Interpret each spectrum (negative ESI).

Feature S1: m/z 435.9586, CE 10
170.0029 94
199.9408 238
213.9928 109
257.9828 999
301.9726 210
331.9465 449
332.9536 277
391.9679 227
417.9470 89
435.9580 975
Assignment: Likely inorganic or metal-containing ion. Confidence 0.80.

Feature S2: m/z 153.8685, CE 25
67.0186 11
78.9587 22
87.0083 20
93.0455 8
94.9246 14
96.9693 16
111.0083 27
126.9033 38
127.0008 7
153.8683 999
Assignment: No confident formula. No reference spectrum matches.

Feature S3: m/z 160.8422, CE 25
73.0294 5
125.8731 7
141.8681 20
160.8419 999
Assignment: Likely inorganic or metal-containing ion. Confidence 0.80.

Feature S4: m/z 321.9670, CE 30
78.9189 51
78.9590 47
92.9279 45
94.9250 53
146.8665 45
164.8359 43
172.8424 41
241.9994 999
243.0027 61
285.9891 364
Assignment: Precursor loses HCl to 285.9891, HPO3 to 241.9994. No confident formula. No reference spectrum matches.

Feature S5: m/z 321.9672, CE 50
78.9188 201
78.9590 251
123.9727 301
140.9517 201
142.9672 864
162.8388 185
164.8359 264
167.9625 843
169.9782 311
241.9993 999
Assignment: Likely inorganic or metal-containing ion. Confidence 0.65.

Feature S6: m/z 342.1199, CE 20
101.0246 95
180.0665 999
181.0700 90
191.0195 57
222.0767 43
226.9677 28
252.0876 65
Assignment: Ion C15H20NO8-, likely [M-H]- of C15H21NO8; structure open. Confidence 0.89.
Ranked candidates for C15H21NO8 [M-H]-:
  beta-Glucopyranosyl-O-tyrosine, NC(Cc1ccc(OC2OC(CO)C(O)C(O)C2O)cc1)C(=O)O: 6%
  NC(Cc1ccc(O)cc1)C(=O)OCC1(O)OC(CO)C(O)C1O: 5%
  other: 89%
Annotated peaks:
  101.0246: C4H5O3-
  180.0665: C9H10NO3-
  191.0195: C6H7O7-
  222.0767: C11H12NO4-
  252.0876: C12H14NO5- loss of C3H6O3

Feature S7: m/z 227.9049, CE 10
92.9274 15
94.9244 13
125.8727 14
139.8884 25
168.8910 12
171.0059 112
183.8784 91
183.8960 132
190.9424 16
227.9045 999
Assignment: Likely inorganic or metal-containing ion. Confidence 0.80.

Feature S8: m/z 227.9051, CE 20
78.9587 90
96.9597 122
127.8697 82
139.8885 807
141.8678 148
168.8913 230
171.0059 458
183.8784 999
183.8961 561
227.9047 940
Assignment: Likely inorganic or metal-containing ion. Confidence 0.80.

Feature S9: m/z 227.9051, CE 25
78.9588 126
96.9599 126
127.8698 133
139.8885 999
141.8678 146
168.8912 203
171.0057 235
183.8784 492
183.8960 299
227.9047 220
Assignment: Likely inorganic or metal-containing ion. Confidence 0.80.

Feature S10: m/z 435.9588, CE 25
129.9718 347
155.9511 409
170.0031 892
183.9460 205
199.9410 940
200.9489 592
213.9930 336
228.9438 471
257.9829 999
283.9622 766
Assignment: Likely inorganic or metal-containing ion. Confidence 0.80.

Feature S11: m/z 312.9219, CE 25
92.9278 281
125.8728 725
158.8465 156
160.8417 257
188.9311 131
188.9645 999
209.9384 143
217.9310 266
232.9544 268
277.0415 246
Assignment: Likely inorganic or metal-containing ion. Confidence 0.80.

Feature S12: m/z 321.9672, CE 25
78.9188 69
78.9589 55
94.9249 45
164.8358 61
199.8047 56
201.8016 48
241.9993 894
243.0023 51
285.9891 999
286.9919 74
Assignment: Precursor loses HCl to 285.9891, HPO3 to 241.9993. No confident formula. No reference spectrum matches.

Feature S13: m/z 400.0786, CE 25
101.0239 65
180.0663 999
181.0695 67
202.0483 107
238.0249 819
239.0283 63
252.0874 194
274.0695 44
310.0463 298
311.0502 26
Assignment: Precursor loses C6H10O5 to 238.0249. Tentative formulas, best first: C18H14N3O8- (score 0.73, explains 87%). If right, neutral C18H15N3O8, [M-H]-. If C18H14N3O8-: main product ions: 310.0463 C15H8N3O5-, 101.0239 C4H5O3-. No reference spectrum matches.

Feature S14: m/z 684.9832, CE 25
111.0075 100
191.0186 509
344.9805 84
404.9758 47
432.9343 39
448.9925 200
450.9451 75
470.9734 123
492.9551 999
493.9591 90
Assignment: Likely inorganic or metal-containing ion. Confidence 0.80.

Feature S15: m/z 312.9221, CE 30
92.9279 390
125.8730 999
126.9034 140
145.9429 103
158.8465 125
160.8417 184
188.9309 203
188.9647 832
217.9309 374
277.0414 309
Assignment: Likely inorganic or metal-containing ion. Confidence 0.80.

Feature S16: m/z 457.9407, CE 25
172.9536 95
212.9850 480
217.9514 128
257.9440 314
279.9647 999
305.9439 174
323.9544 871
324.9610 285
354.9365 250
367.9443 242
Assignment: Likely inorganic or metal-containing ion. Confidence 0.80.

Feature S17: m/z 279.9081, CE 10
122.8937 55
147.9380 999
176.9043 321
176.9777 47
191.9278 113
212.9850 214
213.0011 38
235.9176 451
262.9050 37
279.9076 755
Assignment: Likely inorganic or metal-containing ion. Confidence 0.80.

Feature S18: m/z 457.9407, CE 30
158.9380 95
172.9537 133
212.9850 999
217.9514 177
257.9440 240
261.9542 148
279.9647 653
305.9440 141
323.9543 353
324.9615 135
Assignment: Likely inorganic or metal-containing ion. Confidence 0.80.

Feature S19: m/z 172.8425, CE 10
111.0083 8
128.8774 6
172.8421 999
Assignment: Likely inorganic or metal-containing ion. A better scan would help confirm this. Confidence 0.78.

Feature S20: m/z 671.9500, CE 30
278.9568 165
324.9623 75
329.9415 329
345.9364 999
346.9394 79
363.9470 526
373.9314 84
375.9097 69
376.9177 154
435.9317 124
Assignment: Likely inorganic or metal-containing ion. Confidence 0.80.

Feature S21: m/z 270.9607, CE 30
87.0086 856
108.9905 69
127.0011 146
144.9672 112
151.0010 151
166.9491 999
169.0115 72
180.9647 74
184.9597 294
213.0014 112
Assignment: Likely inorganic or metal-containing ion. A better scan would help confirm this. Confidence 0.78.

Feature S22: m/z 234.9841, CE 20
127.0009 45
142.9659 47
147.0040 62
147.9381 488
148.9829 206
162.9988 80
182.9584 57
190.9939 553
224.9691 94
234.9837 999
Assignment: Likely inorganic or metal-containing ion. Confidence 0.80.

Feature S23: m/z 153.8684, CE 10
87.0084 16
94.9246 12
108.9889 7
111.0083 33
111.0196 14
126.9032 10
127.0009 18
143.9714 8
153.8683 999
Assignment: No confident formula. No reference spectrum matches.

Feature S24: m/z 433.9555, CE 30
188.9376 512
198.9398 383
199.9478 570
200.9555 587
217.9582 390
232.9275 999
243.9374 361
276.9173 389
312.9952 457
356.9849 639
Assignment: Likely inorganic or metal-containing ion. Confidence 0.80.

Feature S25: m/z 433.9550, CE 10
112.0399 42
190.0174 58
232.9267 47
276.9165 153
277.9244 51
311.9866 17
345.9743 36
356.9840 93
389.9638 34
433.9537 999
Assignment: Likely inorganic or metal-containing ion. Confidence 0.80.

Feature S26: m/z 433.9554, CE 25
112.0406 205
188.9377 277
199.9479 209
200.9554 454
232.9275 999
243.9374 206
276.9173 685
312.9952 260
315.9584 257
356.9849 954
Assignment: Likely inorganic or metal-containing ion. Confidence 0.80.

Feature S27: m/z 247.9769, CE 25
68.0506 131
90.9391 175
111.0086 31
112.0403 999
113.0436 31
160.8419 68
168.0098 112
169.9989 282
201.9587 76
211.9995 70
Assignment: Precursor loses HPO3 to 168.0098. No confident formula. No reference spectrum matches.

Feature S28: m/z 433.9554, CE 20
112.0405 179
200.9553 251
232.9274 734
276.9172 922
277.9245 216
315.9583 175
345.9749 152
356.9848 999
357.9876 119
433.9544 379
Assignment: Likely inorganic or metal-containing ion. Confidence 0.80.

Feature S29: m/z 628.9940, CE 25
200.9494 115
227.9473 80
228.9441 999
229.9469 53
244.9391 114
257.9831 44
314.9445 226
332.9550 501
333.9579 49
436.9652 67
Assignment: Likely inorganic or metal-containing ion. Confidence 0.80.

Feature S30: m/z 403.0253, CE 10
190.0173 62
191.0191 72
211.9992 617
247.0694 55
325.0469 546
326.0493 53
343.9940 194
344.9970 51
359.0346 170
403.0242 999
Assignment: Precursor loses CO2 to 359.0346. No confident formula. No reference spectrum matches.

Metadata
Source given for the study: Homo sapiens
Project: Recurrent unidentified spectra of human plasma (consensus spectra)
